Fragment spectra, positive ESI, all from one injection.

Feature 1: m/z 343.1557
77.0397 2
91.0582 1
105.0336 87 C7H5O+
106.0378 3
163.0761 100 C10H11O2+
164.0801 12
165.0853 1
Likely Di(propylene glycol) dibenzoate, CC(COCC(C)OC(=O)c1ccccc1)OC(=O)c1ccccc1 or a close isomer (C20H22O5, [M+H]+). Likely class: Benzene and substituted derivatives. Retention time: 314 s.
Candidates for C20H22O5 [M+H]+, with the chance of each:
  Di(propylene glycol) dibenzoate, CC(COCC(C)OC(=O)c1ccccc1)OC(=O)c1ccccc1 31%
  2-(2-benzoyloxypropoxy)propyl benzoate, CC(COC(=O)c1ccccc1)OCC(C)OC(=O)c1ccccc1 11%
  3-(3-benzoyloxypropoxy)propyl benzoate, O=C(OCCCOCCCOC(=O)c1ccccc1)c1ccccc1 10%
  2-(1-benzoyloxypropan-2-yloxy)propyl benzoate, CC(COC(=O)c1ccccc1)OC(C)COC(=O)c1ccccc1 9%
  something else 39%

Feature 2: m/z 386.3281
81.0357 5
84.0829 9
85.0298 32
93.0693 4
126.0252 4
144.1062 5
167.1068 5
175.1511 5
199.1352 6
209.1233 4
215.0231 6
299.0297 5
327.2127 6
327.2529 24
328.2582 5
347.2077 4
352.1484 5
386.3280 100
Ion formula probably C22H44NO4+. Retention time: 300 s.

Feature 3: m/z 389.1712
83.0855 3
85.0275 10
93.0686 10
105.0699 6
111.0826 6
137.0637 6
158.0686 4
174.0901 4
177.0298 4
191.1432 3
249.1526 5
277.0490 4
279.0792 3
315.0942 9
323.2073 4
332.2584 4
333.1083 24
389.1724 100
The ion is C16H31NaO7P+. Another ion of the same compound would help confirm this. Retention time: 268 s.

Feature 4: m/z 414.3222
81.0699 8 C6H9+
83.0524 2
95.0839 11
97.1013 5 C7H13+
107.0867 10 C8H11+
109.1014 11 C8H13+
119.0865 100 C9H11+
120.0888 7
123.1170 2
135.0809 13 C9H11O+
135.1150 2
138.0633 2
144.0995 3
145.1022 3
211.2094 7
217.1454 3
355.2615 7
414.3230 81 C23H44NO5+ (precursor)
Ion formula probably C23H44NO5+. Retention time: 270 s.

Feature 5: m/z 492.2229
89.0589 5
105.0338 32 C7H5O+
109.0650 4 C7H9O+
117.0924 40 C6H13O2+
129.0516 5
131.0525 4
131.0850 5
133.1010 6 C10H13+
149.0234 7 C8H5O3+
149.0612 100 C9H9O2+
150.0653 8
163.0759 20 C10H11O2+
164.0766 5
193.0507 4 C10H9O4+
193.0860 20 C11H13O3+
205.1286 4
341.1070 7
399.1450 5 C22H23O7+ loss of C3H11NO2
Likely formula C25H30O9 ([M+NH4]+, ion C25H34NO9+). Retention time: 263 s.

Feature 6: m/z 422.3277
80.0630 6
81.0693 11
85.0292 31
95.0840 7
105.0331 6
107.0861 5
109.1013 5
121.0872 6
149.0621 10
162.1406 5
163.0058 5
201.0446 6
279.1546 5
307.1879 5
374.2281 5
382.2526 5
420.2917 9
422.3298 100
The ion is C25H44NO4+. A better scan would help confirm this. Retention time: 294 s.

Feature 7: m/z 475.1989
105.0338 50 C7H5O+
117.0902 17
123.0793 10
133.0833 9
149.0229 16
149.0612 100 C9H9O2+
150.0644 15
152.0597 9
161.0352 10
163.0754 49 C10H11O2+
164.0810 11
173.1344 10 C13H17+
185.0836 9
193.0868 10 C11H13O3+
207.0707 9
215.0226 11
415.1864 13
473.3478 10
Ion formula probably C25H31O9+. Retention time: 263 s.

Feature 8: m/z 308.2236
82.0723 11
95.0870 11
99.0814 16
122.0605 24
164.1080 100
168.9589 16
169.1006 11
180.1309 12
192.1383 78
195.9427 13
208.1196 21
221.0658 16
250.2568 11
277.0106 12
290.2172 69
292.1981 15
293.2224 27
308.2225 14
Likely formula C18H29NO3 ([M+H]+, ion C18H30NO3+). Retention time: 300 s.

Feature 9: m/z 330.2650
91.0550 6 C7H7+
93.0703 14 C7H9+
95.0847 9
99.0819 7 C6H11O+
105.0343 32 C7H5O+
109.1025 17 C8H13+
121.1030 7 C9H13+
123.0848 9
129.0735 7
133.1010 6 C10H13+
147.1191 12
149.0604 100 C9H9O2+
150.0643 6
151.1111 8
161.1342 7 C12H17+
277.2150 7
297.2407 6
310.1798 6
Ion formula probably C18H36NO4+. Retention time: 277 s.

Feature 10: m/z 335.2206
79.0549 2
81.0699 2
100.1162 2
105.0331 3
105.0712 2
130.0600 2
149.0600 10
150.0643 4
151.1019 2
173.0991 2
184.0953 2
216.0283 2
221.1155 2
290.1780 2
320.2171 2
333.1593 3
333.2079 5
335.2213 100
Ion formula probably C18H32NaO4+. Retention time: 276 s.

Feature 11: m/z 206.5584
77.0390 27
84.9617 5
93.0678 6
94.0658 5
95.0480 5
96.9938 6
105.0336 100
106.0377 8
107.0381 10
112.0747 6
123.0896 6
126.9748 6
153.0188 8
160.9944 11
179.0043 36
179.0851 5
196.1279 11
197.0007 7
No confident match or formula. Retention time: 286 s.

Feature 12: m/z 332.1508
95.0101 1
105.0340 20 C7H5O+ benzoyl
135.1167 2
143.0835 1
149.0285 2
149.0605 100 C9H9O2+ (*CCOC(=O)c1ccccc1)
150.0653 11
163.0794 3
176.9856 1
288.1645 1
312.0597 1
314.7043 1
323.6937 1
330.2981 2
330.3366 2
Best structure, with high confidence: Diethylene glycol dibenzoate, O=C(OCCOCCOC(=O)c1ccccc1)c1ccccc1 (C18H18O5, [M+NH4]+). Likely class: Benzene and substituted derivatives. A better scan would help confirm this. Retention time: 305 s.
Candidates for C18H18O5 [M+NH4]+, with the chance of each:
  Diethylene glycol dibenzoate, O=C(OCCOCCOC(=O)c1ccccc1)c1ccccc1 91%
  something else 9%

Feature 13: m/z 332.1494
83.0856 7 C6H11+
105.0342 23 C7H5O+
149.0609 100 C9H9O2+
150.0642 21
151.0072 4
151.0629 5
171.1011 5
184.1116 5
191.0015 5
193.1354 4
195.0227 4
206.0770 5
211.1258 4
217.1208 4
226.1116 4
295.2295 6
330.1712 6
330.2101 15
The ion is C18H22NO5+. A better scan would help confirm this. Retention time: 260 s.

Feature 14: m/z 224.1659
81.0722 2
99.0442 2 C5H7O2+
109.1019 2 C8H13+
118.0660 3 C8H8N+
119.0724 2
125.0968 2 C8H13O+ loss of C5H9NO
130.0782 2 C10H10+•
136.0759 17 C8H10NO+ loss of C5H12O
138.1273 4
149.0809 3
150.0963 3
152.9827 2
158.9738 2
205.1116 2
206.1565 14 C13H20NO+ loss of H2O
207.1606 3
222.2137 2
224.1661 100 C13H22NO2+ (precursor)
Likely formula C13H21NO2 ([M+H]+, ion C13H22NO2+). Retention time: 268 s.

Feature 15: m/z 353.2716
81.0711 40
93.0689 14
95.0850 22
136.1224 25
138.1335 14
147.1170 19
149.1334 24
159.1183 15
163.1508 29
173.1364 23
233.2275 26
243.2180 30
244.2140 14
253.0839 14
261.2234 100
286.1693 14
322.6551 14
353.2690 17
A weak lead: MG 18:3, C21H36O4, [M+H]+. Much of the strong signal is not assigned to this ion. Retention time: 288 s.

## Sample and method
Source: Homo sapiens
Mass spectrometer: maXis
Preparation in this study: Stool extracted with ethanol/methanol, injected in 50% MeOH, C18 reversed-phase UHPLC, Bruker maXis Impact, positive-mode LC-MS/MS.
Extract: ethanol extraction
Recent antibiotic use: <1 month
Material: stool
Clinical group: rotavirus vaccine non-responder
Dataset: CMI - UVA Fecal Metabolomics 10.11.2018
MassIVE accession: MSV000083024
